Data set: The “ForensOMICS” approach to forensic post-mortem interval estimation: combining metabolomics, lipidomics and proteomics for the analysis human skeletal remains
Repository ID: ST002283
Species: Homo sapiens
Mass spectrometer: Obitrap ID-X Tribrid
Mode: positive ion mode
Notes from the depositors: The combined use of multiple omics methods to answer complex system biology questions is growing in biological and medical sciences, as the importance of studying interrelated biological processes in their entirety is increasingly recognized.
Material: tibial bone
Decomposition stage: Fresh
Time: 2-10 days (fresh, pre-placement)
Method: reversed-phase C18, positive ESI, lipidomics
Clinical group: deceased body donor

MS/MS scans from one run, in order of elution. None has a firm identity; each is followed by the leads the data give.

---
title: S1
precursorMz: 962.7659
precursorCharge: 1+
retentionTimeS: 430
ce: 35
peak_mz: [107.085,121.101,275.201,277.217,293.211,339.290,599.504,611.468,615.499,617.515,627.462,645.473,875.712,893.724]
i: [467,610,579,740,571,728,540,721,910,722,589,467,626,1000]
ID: Low-mass fragments fit 107.085 C8H11+.

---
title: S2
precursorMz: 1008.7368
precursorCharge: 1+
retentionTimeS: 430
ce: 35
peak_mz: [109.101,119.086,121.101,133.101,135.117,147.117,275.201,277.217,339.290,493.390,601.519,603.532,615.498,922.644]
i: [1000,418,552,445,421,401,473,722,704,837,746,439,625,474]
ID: Low-mass fragments fit 147.117 C11H15+, 119.086 C9H11+, 109.101 C8H13+.

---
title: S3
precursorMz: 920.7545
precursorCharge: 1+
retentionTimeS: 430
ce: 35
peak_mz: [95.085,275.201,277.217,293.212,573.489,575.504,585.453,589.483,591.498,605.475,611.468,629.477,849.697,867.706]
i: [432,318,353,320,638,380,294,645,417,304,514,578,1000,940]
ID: Tentative composition C55H102NO9+.
Peak assignments: m/z 867.706 C55H95O7+ | m/z 849.697 C55H93O6+ | m/z 605.475 C37H65O6+ | m/z 591.498 C37H67O5+ | m/z 589.483 C37H65O5+ | m/z 575.504 C37H67O4+ | m/z 573.489 C37H65O4+ | m/z 293.212 C18H29O3+ | m/z 277.217 C18H29O2+ | m/z 275.201 C18H27O2+ | m/z 95.085 C7H11+

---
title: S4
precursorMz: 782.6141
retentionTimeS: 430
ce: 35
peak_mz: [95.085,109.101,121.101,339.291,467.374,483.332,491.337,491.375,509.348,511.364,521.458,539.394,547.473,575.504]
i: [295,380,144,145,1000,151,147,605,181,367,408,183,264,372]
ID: Tentative composition C45H84NO9+.
Peak assignments: m/z 575.504 C37H67O4+ | m/z 547.473 C35H63O4+ | m/z 539.394 C31H55O7+ | m/z 521.458 C33H61O4+ | m/z 511.364 C29H51O7+ | m/z 509.348 C29H49O7+ | m/z 491.375 C30H51O5+ | m/z 483.332 C27H47O7+ | m/z 467.374 C28H51O5+ | m/z 339.291 C21H39O3+ | m/z 109.101 C8H13+ | m/z 95.085 C7H11+

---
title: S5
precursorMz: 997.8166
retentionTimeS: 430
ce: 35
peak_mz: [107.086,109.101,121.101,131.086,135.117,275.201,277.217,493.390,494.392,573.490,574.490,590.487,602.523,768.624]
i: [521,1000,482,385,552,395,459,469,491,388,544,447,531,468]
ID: Low-mass fragments fit 131.086 C10H11+, 109.101 C8H13+, 107.086 C8H11+. The spectrum may be mixed.

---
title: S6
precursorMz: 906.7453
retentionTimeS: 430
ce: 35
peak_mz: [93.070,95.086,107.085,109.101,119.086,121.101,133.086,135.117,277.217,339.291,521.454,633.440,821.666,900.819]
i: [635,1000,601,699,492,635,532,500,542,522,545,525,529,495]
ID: Low-mass fragments fit 119.086 C9H11+, 109.101 C8H13+, 107.085 C8H11+, 95.086 C7H11+, 93.070 C7H9+. The spectrum may be mixed.

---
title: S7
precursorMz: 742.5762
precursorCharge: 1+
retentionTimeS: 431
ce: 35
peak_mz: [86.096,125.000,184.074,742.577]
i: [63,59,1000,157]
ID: Probably PC O-34:3, C42H80NO7P, as [M+H]+.
Peak assignments: m/z 742.577 precursor | m/z 184.074 C5H15NO4P+ | m/z 125.000 C2H6O4P+ | m/z 86.096 C5H12N+

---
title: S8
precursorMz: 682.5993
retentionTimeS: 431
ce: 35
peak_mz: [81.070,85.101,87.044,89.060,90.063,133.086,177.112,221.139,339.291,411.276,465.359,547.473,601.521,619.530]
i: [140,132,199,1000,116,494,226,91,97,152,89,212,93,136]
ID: Likely formula C41H76O6 ([M+NH4]+, ion C41H80NO6+). The spectrum may be mixed.
Peak assignments: m/z 619.530 C39H71O5+ | m/z 601.521 C39H69O4+ | m/z 339.291 C21H39O3+ | m/z 87.044 C4H7O2+ | m/z 85.101 C6H13+ | m/z 81.070 C6H9+

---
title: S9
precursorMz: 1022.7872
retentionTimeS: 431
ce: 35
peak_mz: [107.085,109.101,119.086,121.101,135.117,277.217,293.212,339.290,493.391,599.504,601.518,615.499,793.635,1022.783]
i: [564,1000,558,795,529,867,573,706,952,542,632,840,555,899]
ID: Low-mass fragments fit 119.086 C9H11+, 109.101 C8H13+, 107.085 C8H11+.

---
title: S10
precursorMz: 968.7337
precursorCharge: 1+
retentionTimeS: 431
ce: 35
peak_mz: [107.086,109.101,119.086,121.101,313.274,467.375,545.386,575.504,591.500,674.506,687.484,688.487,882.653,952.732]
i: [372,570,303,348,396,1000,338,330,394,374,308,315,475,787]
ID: Low-mass fragments fit 119.086 C9H11+, 109.101 C8H13+, 107.086 C8H11+.

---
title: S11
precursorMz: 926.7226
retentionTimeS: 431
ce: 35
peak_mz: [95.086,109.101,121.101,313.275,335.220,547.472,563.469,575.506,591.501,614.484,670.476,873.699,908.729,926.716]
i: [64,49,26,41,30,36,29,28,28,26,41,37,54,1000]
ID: Low-mass fragments fit 109.101 C8H13+, 95.086 C7H11+.

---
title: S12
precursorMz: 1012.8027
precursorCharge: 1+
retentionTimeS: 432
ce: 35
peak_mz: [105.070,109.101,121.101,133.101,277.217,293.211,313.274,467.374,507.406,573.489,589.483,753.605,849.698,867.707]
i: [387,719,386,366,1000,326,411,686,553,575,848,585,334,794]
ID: Tentative composition C58H110NO12+. This scan alone may not settle the call.
Peak assignments: m/z 867.707 C55H95O7+ | m/z 849.698 C55H93O6+ | m/z 753.605 C41H85O11+ | m/z 589.483 C37H65O5+ | m/z 573.489 C37H65O4+ | m/z 507.406 C31H55O5+ | m/z 467.374 C28H51O5+ | m/z 313.274 C19H37O3+ | m/z 293.211 C18H29O3+ | m/z 277.217 C18H29O2+ | m/z 109.101 C8H13+ | m/z 105.070 C8H9+

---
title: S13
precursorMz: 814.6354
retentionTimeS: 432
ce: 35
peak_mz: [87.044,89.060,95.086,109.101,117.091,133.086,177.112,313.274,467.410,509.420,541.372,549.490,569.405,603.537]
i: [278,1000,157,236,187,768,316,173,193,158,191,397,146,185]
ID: Low-mass fragments fit 117.091 C6H13O2+, 109.101 C8H13+, 95.086 C7H11+, 89.060 C4H9O2+, 87.044 C4H7O2+. Commonly read as 89.060 (polyethylene glycol unit), though other structures fit. The spectrum may be mixed.

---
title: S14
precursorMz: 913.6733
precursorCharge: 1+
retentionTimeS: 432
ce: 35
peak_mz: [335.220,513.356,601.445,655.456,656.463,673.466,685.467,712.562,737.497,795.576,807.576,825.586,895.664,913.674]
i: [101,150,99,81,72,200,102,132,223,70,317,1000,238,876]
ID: Mass differences fit H2O to 895.664.

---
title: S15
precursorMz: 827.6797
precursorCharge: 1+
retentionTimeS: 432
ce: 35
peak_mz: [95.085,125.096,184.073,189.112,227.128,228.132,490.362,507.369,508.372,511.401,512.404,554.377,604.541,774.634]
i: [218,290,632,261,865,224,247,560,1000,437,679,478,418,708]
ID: Low-mass fragments fit 125.096 C8H13O+, 95.085 C7H11+.

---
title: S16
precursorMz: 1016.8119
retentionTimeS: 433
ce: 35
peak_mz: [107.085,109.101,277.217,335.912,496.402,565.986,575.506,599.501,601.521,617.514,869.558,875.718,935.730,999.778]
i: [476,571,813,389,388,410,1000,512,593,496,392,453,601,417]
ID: Low-mass fragments fit 109.101 C8H13+, 107.085 C8H11+.

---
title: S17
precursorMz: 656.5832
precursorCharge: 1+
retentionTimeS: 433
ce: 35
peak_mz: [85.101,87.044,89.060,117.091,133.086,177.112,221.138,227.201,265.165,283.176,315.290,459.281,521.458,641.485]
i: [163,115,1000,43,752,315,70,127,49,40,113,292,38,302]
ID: Tentative composition C39H78NO6+.
Peak assignments: m/z 315.290 C19H39O3+ | m/z 265.165 C12H25O6+ | m/z 227.201 C14H27O2+ | m/z 117.091 C6H13O2+ | m/z 87.044 C4H7O2+ | m/z 85.101 C6H13+

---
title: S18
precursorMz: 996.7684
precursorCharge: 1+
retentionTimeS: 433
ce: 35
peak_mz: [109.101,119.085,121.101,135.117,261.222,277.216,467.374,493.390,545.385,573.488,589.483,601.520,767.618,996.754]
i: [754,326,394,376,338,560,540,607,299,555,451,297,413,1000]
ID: Low-mass fragments fit 119.085 C9H11+, 109.101 C8H13+.

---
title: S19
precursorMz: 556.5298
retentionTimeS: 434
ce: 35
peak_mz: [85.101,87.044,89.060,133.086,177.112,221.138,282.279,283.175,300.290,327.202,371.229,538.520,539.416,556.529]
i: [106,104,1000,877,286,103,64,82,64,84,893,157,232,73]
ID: Tentative composition C34H70NO4+.
Peak assignments: m/z 556.529 precursor | m/z 538.520 C34H68NO3+ | m/z 300.290 C18H38NO2+ | m/z 282.279 C18H36NO+ | m/z 87.044 C4H7O2+ | m/z 85.101 C6H13+

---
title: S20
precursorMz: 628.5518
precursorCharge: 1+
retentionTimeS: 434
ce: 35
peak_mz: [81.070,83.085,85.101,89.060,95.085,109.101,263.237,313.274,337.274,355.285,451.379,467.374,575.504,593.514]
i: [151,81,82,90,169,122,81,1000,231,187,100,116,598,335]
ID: Likely formula C37H70O6 ([M+NH4]+, ion C37H74NO6+).
Peak assignments: m/z 593.514 C37H69O5+ | m/z 575.504 C37H67O4+ | m/z 355.285 C21H39O4+ | m/z 337.274 C21H37O3+ | m/z 313.274 C19H37O3+ | m/z 263.237 C18H31O+ | m/z 109.101 C8H13+ | m/z 95.085 C7H11+ | m/z 85.101 C6H13+ | m/z 83.085 C6H11+ | m/z 81.070 C6H9+

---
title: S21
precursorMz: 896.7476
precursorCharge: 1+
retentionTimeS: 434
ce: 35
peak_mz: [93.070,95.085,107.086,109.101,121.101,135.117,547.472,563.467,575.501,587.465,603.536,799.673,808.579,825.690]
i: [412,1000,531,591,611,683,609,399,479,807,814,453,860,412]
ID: Tentative composition C53H103NO7P+. Likely class: Glycerophospholipids.
Peak assignments: m/z 825.690 C53H94O4P+ | m/z 799.673 C51H92O4P+ | m/z 603.536 C39H71O4+ | m/z 575.501 C37H67O4+ | m/z 547.472 C35H63O4+ | m/z 109.101 C8H13+ | m/z 107.086 C8H11+ | m/z 95.085 C7H11+ | m/z 93.070 C7H9+

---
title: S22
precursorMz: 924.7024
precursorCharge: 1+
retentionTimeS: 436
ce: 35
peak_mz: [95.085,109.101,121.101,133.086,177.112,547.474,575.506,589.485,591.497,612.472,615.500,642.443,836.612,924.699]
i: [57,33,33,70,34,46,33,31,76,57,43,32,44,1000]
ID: Low-mass fragments fit 109.101 C8H13+, 95.085 C7H11+. The spectrum may be mixed.

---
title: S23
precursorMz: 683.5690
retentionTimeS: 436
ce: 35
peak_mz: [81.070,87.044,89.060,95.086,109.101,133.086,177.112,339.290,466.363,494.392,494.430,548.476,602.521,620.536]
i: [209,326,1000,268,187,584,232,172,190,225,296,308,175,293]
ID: Low-mass fragments fit 109.101 C8H13+, 95.086 C7H11+, 89.060 C4H9O2+, 87.044 C4H7O2+, 81.070 C6H9+. Commonly read as 89.060 (polyethylene glycol unit), though other structures fit. The spectrum may be mixed.

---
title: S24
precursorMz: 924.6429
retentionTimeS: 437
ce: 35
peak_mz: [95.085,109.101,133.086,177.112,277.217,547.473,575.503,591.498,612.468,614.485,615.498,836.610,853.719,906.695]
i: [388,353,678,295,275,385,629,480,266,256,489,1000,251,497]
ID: Low-mass fragments fit 109.101 C8H13+, 95.085 C7H11+. The spectrum may be mixed.

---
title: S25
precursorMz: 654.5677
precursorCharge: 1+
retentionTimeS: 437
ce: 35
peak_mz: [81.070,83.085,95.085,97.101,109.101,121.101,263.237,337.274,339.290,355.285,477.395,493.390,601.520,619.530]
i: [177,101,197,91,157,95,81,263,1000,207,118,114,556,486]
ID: Likely formula C39H72O6 ([M+NH4]+, ion C39H76NO6+).
Peak assignments: m/z 619.530 C39H71O5+ | m/z 601.520 C39H69O4+ | m/z 355.285 C21H39O4+ | m/z 339.290 C21H39O3+ | m/z 337.274 C21H37O3+ | m/z 263.237 C18H31O+ | m/z 109.101 C8H13+ | m/z 97.101 C7H13+ | m/z 95.085 C7H11+ | m/z 83.085 C6H11+ | m/z 81.070 C6H9+

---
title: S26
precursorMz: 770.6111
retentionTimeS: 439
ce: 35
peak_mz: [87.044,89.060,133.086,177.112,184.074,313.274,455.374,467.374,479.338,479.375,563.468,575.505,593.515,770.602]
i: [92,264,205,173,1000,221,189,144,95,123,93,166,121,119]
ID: Low-mass fragments fit 89.060 C4H9O2+, 87.044 C4H7O2+. Commonly read as 89.060 (polyethylene glycol unit), though other structures fit. The spectrum may be mixed.

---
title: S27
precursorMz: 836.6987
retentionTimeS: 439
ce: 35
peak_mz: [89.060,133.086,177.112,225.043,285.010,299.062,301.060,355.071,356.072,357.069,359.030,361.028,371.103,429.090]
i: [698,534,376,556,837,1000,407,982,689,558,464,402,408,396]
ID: Low-mass fragments fit 89.060 C4H9O2+. Commonly read as 89.060 (polyethylene glycol unit), though other structures fit. The spectrum may be mixed.

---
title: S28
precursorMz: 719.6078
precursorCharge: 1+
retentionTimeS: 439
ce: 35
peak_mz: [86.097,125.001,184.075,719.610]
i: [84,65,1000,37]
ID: Likely formula C40H83N2O6P ([M+H]+, ion C40H84N2O6P+). Likely class: Sphingolipids.
Peak assignments: m/z 719.610 precursor | m/z 184.075 C12H10NO+ | m/z 86.097 C5H12N+

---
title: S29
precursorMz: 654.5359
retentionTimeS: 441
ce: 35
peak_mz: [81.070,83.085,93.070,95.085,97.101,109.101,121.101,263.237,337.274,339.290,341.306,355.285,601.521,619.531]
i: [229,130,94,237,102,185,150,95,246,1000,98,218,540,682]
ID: Low-mass fragments fit 109.101 C8H13+, 97.101 C7H13+, 95.085 C7H11+, 93.070 C7H9+, 83.085 C6H11+, 81.070 C6H9+.
